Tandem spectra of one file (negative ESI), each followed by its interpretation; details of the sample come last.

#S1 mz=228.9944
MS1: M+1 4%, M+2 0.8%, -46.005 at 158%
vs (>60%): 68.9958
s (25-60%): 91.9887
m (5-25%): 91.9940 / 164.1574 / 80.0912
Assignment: Ion formula C4H3F6O4-; adduct and structure open. This scan alone may not settle the call. Eluted at 25 s. Energy setting: 53.
Peaks:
- 68.9958 = CF3-

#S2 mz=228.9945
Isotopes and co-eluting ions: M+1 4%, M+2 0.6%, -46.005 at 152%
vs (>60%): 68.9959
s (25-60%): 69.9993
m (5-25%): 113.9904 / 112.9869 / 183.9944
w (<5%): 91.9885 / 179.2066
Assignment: Ion formula C4H3F6O4-; adduct and structure open. Class: Organooxygen compounds. This scan alone may not settle the call. Eluted at 34 s. Energy setting: 53.
Peaks:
- 68.9959 = CF3-

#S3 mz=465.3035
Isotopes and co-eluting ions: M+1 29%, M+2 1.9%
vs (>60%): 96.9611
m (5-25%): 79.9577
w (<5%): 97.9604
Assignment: [M-H]- of C27H46O4S; probably cholesterol sulfate, CC(C)CCCC(C)C1CCC2C3CC=C4CC(OS(=O)(=O)O)CCC4(C)C3CCC12C or a near isomer. This scan alone may not settle the call. Eluted at 48 s. Energy setting: 53.
Candidates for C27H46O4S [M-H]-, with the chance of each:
- cholesterol sulfate, CC(C)CCCC(C)C1CCC2C3CC=C4CC(OS(=O)(=O)O)CCC4(C)C3CCC12C 0.46
- none of these 0.54
Peaks:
- 96.9611 = HO4S-

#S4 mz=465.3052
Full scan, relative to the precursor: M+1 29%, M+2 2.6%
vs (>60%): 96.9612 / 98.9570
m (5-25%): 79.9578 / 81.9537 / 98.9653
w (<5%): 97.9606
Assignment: Tentatively cholesterol sulfate, CC(C)CCCC(C)C1CCC2C3CC=C4CC(OS(=O)(=O)O)CCC4(C)C3CCC12C (C27H46O4S, [M-H]-). Much of the strong signal is not assigned to this ion. Eluted at 51 s. Energy setting: 53.

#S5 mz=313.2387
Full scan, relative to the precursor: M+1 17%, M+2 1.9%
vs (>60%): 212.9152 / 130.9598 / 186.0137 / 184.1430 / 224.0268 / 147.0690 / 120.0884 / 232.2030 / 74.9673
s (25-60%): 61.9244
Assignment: Ion formula C18H33O4-; adduct and structure open. This scan alone may not settle the call. Much of the strong signal is not assigned to this ion. Eluted at 58 s. Energy setting: 53.

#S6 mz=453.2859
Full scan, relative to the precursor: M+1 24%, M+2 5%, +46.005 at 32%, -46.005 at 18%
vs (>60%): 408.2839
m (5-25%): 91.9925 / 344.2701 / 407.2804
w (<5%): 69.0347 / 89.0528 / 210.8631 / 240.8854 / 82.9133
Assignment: Best ion formula, uncertain: C25H41O7-. Much of the strong signal is not assigned to this ion. Eluted at 61 s. Energy setting: 53.

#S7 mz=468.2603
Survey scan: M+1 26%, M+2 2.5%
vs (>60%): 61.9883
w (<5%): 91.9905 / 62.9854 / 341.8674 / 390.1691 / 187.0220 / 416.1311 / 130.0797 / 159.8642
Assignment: Best ion formula, uncertain: C24H38NO8-. Eluted at 75 s. Energy setting: 53.

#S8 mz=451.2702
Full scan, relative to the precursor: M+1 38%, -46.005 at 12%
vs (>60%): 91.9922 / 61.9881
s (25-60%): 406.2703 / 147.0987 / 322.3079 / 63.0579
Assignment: Best ion formula, uncertain: C25H39O7-. This scan alone may not settle the call. Much of the strong signal is not assigned to this ion. Eluted at 77 s. Energy setting: 53.

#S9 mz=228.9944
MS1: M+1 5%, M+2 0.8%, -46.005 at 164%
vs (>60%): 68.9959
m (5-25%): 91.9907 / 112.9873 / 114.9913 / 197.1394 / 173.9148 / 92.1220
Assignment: Ion formula C4H3F6O4-; adduct and structure open. This scan alone may not settle the call. Eluted at 78 s. Energy setting: 53.
Peaks:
- 68.9959 = CF3-

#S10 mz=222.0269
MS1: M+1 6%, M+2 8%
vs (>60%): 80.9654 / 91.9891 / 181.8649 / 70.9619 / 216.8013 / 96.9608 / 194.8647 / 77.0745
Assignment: Reads as inorganic or metal-containing ion. Eluted at 88 s. Energy setting: 53.

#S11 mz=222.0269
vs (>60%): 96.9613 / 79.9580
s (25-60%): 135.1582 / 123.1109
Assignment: Best ion formula, uncertain: C7H12NO3S2-. This scan alone may not settle the call. Much of the strong signal is not assigned to this ion. Eluted at 91 s. Energy setting: 53.

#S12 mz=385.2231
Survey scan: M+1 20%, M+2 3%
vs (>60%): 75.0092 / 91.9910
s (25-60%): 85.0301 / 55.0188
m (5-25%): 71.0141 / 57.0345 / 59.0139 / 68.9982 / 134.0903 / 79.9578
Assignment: Best ion formula, uncertain: C20H33O7-. Eluted at 95 s. Energy setting: 53.
Peaks:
- 85.0301 = C4H5O2-
- 75.0092 = C2H3O3-
- 71.0141 = C3H3O2-
- 68.9982 = C3HO2-
- 59.0139 = C2H3O2-
- 57.0345 = C3H5O-
- 55.0188 = C3H3O-

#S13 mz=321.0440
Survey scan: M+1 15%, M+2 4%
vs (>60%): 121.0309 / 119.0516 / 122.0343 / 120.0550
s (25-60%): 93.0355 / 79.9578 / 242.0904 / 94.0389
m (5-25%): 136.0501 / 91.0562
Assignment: C15H13O6S-; most likely C15H14O6S as [M-H]-. No structure assigned. Eluted at 98 s. Energy setting: 53.

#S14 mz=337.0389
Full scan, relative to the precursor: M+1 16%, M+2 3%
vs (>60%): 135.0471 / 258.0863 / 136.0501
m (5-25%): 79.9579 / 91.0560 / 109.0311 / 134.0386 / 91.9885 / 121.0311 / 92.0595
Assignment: Ion formula C15H13O7S-; adduct and structure open. This scan alone may not settle the call. Much of the strong signal is not assigned to this ion. Eluted at 101 s. Energy setting: 53.

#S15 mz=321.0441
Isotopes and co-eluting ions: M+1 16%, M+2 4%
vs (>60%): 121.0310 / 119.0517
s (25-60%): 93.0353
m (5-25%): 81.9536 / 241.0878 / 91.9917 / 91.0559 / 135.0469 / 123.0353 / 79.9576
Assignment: Ion formula C15H13O6S-; adduct and structure open. Eluted at 101 s. Energy setting: 53.

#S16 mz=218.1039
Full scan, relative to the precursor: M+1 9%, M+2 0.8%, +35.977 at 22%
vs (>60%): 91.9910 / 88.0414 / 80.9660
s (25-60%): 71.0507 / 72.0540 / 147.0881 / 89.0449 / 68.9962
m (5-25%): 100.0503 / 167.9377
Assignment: C9H16NO5-; most likely C9H17NO5 as [M-H]-. No structure assigned. Eluted at 104 s. Energy setting: 53.

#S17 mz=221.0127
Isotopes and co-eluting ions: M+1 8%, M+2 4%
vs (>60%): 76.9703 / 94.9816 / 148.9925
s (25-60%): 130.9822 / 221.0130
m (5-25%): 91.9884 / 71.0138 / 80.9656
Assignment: Reads as inorganic or metal-containing ion. Eluted at 104 s. Energy setting: 53.

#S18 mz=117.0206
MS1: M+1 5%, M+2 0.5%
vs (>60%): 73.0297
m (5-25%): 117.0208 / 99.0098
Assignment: Reads as inorganic or metal-containing ion. This scan alone may not settle the call. Eluted at 110 s. Energy setting: 53.

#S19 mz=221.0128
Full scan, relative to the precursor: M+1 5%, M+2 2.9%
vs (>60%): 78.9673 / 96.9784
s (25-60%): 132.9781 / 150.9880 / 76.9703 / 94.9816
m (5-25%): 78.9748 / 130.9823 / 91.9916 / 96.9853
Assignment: Reads as inorganic or metal-containing ion. Eluted at 118 s. Energy setting: 53.

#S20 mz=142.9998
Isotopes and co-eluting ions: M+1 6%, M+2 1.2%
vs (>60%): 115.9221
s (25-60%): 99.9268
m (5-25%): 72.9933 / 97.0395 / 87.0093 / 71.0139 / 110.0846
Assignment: No annotation. Eluted at 127 s. Energy setting: 53.

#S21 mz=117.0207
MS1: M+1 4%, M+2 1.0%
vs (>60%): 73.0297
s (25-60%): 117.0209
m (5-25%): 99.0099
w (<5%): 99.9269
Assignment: Best ion formula, uncertain: C5HN4-. Another ion of the same compound would help confirm this. Eluted at 133 s. Energy setting: 53.

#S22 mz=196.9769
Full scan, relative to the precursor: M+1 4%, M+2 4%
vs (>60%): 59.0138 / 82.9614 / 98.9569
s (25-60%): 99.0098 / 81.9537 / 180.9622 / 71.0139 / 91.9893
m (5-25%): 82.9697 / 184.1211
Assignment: No annotation. Eluted at 146 s. Energy setting: 53.

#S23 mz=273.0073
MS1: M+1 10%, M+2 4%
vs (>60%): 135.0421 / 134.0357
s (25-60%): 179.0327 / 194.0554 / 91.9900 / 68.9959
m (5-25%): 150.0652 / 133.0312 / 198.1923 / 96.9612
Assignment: Best ion formula, uncertain: C10H9O7S-. Much of the strong signal is not assigned to this ion. Eluted at 157 s. Energy setting: 53.

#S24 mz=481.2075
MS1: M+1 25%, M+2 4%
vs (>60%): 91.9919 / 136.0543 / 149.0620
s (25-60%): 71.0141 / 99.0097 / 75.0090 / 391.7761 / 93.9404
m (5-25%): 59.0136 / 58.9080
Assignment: Best ion formula, uncertain: C24H33O10-. This scan alone may not settle the call. Eluted at 173 s. Energy setting: 53.

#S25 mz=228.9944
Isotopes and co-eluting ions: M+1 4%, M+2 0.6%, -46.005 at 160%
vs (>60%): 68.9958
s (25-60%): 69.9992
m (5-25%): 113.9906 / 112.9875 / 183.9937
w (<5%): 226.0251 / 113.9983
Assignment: Ion formula C4H3F6O4-; adduct and structure open. This scan alone may not settle the call. Eluted at 179 s. Energy setting: 53.
Peaks:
- 68.9958 = CF3-

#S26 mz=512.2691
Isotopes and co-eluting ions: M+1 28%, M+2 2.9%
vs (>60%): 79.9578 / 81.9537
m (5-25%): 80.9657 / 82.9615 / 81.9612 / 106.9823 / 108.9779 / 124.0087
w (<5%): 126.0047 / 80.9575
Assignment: C26H42NO7S-; most likely C26H43NO7S as [M-H]-. No structure assigned. Much of the strong signal is not assigned to this ion. Eluted at 183 s. Energy setting: 53.

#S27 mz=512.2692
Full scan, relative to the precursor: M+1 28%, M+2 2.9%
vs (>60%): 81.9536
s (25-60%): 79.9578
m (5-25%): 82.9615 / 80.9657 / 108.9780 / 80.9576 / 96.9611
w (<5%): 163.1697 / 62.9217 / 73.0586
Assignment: C26H42NO7S-; most likely C26H43NO7S as [M-H]-. No structure assigned. Much of the strong signal is not assigned to this ion. Eluted at 186 s. Energy setting: 53.

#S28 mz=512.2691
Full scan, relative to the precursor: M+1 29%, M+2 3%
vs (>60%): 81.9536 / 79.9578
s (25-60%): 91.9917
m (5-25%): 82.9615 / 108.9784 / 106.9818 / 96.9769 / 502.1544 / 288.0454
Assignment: C26H42NO7S-; most likely C26H43NO7S as [M-H]-. No structure assigned. Much of the strong signal is not assigned to this ion. Eluted at 190 s. Energy setting: 53.

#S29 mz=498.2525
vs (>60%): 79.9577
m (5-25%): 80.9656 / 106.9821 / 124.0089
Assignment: C25H40NO7S-; most likely C25H41NO7S as [M-H]-. No structure assigned. The spectrum may be mixed. Eluted at 202 s. Energy setting: 53.
Candidates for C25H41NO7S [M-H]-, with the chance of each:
- CC(CC(=O)NCCS(=O)(=O)O)C1CCC2C3C(=O)CC4CC(O)CCC4(C)C3CC(O)C12C (in silico) 0.12
- none of these 0.88
Peaks:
- 80.9656 = HO3S-

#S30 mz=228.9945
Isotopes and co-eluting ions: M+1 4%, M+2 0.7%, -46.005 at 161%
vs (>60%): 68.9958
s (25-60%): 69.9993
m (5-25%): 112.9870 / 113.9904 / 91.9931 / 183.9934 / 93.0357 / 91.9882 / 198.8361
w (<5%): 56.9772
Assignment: Ion formula C4H3F6O4-; adduct and structure open. This scan alone may not settle the call. Eluted at 202 s. Energy setting: 53.
Peaks:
- 68.9958 = CF3-

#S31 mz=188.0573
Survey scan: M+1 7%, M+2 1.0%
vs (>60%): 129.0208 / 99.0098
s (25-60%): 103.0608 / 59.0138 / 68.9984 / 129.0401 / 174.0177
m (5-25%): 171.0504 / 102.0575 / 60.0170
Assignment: Neutral losses: C3H2O3 to 102.0575, C5H7NO3 to 59.0138. Eluted at 205 s. Energy setting: 53.

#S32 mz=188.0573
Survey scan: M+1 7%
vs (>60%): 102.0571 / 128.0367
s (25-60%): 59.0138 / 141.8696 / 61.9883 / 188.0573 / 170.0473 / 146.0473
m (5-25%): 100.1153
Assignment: Neutral losses: H2O to 170.0473, C2H4O2 to 128.0367, C3H2O3 to 102.0571, C5H7NO3 to 59.0138. Eluted at 224 s. Energy setting: 53.

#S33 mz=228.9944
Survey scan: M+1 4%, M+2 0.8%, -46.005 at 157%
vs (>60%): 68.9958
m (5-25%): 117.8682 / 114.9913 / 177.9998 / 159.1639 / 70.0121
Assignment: Ion formula C4H3F6O4-; adduct and structure open. This scan alone may not settle the call. Eluted at 225 s. Energy setting: 53.
Peaks:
- 68.9958 = CF3-

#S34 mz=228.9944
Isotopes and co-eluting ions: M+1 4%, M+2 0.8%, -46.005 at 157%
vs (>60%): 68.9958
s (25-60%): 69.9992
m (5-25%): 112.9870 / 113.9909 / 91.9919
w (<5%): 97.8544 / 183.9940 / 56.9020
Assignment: Ion formula C4H3F6O4-; adduct and structure open. This scan alone may not settle the call. Eluted at 228 s. Energy setting: 53.
Peaks:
- 68.9958 = CF3-

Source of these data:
Mass spectrometer: Thermo Q Exactive Orbitrap
Run type: pooled QC
This injection: treatment group: Quality Control; sample source: Quality Control; material: Duodenum; chromatography: HILIC; Merck SeQuant ZIC-HILIC (150 x 2.1 mm, 5 µm)
Study: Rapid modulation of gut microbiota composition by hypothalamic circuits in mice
